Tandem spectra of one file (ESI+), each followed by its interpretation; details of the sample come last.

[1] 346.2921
(79.0550;15) <C6H7+>,(81.0703;34) <C6H9+>,(91.0533;14) <C7H7+>
(93.0663;25),(95.0852;77) <C7H11+>,(97.1011;19) <C7H13+>
(107.0848;51) <C8H11+>,(109.0987;17),(111.0780;18)
(111.1147;17),(121.1005;100) <C9H13+>,(125.0917;14)
(130.9986;11),(135.1163;60) <C10H15+>,(136.1205;13)
(137.1344;12),(139.1125;19),(149.0108;14)
(149.1318;45) <C11H17+ loss of C8H23NO4>,(163.1500;15),(167.1389;11)
(219.2109;34) <C16H27+ loss of C3H13NO4>,(220.2080;15),(237.2174;35)
(240.2671;18) <C16H34N+ loss of C3H6O4>,(293.1747;16),(311.1854;28)
(311.2540;18) <C19H35O3+ loss of H2O + NH3>
Annotation: Likely formula C19H36O4 ([M+NH4]+, ion C19H40NO4+). Class: Glycerolipids. Eluted at 7.6 min.

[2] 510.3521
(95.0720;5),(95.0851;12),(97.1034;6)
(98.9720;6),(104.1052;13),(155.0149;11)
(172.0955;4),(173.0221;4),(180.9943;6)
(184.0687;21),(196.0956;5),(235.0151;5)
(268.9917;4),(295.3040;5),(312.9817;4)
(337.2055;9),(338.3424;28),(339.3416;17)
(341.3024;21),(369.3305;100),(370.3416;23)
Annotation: Ion formula C25H53NO7P+; adduct and structure open. Eluted at 7.9 min.

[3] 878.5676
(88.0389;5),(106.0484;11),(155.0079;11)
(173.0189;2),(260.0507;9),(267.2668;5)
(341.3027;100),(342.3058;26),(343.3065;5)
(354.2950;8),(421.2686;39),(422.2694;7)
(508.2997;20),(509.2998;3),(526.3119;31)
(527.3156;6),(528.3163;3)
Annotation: Fragments with one fitting formula: 106.0484 C3H8NO3+, 88.0389 C3H6NO2+. No formula scored well. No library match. Eluted at 7.3 min.

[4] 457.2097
(142.0634;18) <C10H8N+>,(146.0607;9),(155.0564;6)
(169.0546;6),(170.0728;11),(173.0711;11)
(183.0899;10) <C12H11N2+>,(184.0804;11),(185.0710;14)
(186.0907;8),(193.0715;17),(194.0826;100)
(195.0899;13) <C13H11N2+>,(196.0806;15),(210.1007;9) <C13H12N3+>
(211.1058;46),(212.1163;13) <C13H14N3+>,(231.0915;10) <C16H11N2+>
(246.0991;9),(247.1092;14),(248.1092;7)
(262.0744;13),(314.2841;7),(334.1367;6)
(337.1532;6),(440.1982;16),(443.1996;10)
(457.2098;17) <C29H25N6+ precursor>
Annotation: [M+H]+ of C29H24N6; best candidate, uncertain: Sudan Black B, CC1(C)Nc2cccc3c(N=Nc4ccc(N=Nc5ccccc5)c5ccccc45)ccc(c23)N1. Eluted at 8.6 min.
Chance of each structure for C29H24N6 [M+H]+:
- Sudan Black B, CC1(C)Nc2cccc3c(N=Nc4ccc(N=Nc5ccccc5)c5ccccc45)ccc(c23)N1 58%
- CC1(C)Nc2cccc3c(N=Nc4c(N=Nc5ccccc5)ccc5ccccc45)ccc(c23)N1 12%
- CC1(C)Nc2cccc3ccc(N=Nc4ccc(N=Nc5ccccc5)c5ccccc45)c(c23)N1 11%
- not listed 19%

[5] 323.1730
(109.0971;4),(124.1154;6),(167.0869;4)
(180.0803;4) <C13H10N+ loss of C7H13NO2>,(181.0544;4),(182.0724;5)
(193.0903;4),(207.0670;15),(208.0100;5)
(209.0576;8) <C14H9O2+ loss of C6H14N2>,(223.0670;6),(223.0916;12)
(224.0708;21) <C14H10NO2+ loss of C6H13N>,(225.0730;12),(226.0797;6)
(234.0753;9),(235.0838;53) <C15H11N2O+ loss of C5H12O>,(236.0434;4)
(236.0703;17) <C15H10NO2+ loss of C5H13N>,(237.1012;10) <C15H13N2O+ loss of C5H10O>,(238.0870;4)
(249.1010;6) <C16H13N2O+ loss of C4H10O>,(251.0786;100) <C15H11N2O2+ loss of C5H12>,(252.0858;92)
(253.0902;21),(262.2267;4),(265.0960;13) <C16H13N2O2+ loss of C4H10>
(266.0990;6)
Annotation: [M+H]+ of C20H22N2O2; a weak lead is 1-(methylamino)-4-(pentylamino)anthracene-9,10-dione, CCCCCNc1ccc(NC)c2c1C(=O)c1ccccc1C2=O or something close to it. Class: Anthracenes. Eluted at 8.0 min.
Chance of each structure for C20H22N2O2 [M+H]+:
- 1-(methylamino)-4-(pentylamino)anthracene-9,10-dione, CCCCCNc1ccc(NC)c2c1C(=O)c1ccccc1C2=O 30%
- not listed 70%

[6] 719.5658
(86.0971;3),(97.0288;4),(104.0828;3)
(124.9949;5),(180.8310;3),(184.0718;100) <C5H15NO4P+>
(185.0746;5),(206.1433;3),(239.2367;3)
(265.2431;3),(266.2908;6),(282.2120;3)
(282.2753;12),(284.2911;3),(341.2964;5)
(365.3041;7),(377.2623;6),(379.2585;3)
(380.2737;3),(433.1144;3),(438.2919;17)
(440.2918;3)
Annotation: Tentative composition C39H80N2O7P+. Eluted at 8.8 min.

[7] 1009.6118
(104.0845;4),(104.1067;33) <C5H14NO+>,(105.1071;3)
(139.0569;3),(146.9846;2),(184.0704;7)
(358.1675;2),(452.3135;4),(457.2215;13)
(458.2303;2),(459.2372;2),(494.3176;47)
(495.2232;2),(495.3213;20),(508.3354;7)
(509.3358;2),(516.3012;100),(517.3102;23)
(518.3206;17),(519.3228;7),(520.3372;4)
(621.4117;4),(739.0031;2),(759.9476;3)
(945.6947;2),(1009.6188;13) <C48H96N2NaO14P2+ precursor>
Annotation: Tentative composition C48H96N2NaO14P2+. Eluted at 6.3 min.

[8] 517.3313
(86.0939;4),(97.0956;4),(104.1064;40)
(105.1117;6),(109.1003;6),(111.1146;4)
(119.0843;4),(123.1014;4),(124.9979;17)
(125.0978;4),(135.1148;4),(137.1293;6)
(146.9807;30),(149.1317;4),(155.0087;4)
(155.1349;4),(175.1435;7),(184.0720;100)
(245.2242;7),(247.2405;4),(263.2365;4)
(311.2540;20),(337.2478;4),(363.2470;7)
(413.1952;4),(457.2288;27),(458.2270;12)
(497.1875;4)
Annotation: Fragments with one fitting formula: 109.1003 C8H13+, 104.1064 C5H14NO+. Commonly read as 104.1064 (choline), though other structures fit. No formula scored well. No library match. Eluted at 6.3 min.

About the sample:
Sample origin: Mus musculus
MS platform: maXis
Run details: extract: methanol-water (7:3); treatment: gavage of Tyrosocholic acid; method: C18 reverse phase, ESI positive, maXis Impact HD; health: healthy; material: stomach; background: antibiotic treated (ampicillin, vancomycin, neomycin, metronidazole)
Dataset: Antibiotic Mice All Tissue
Repository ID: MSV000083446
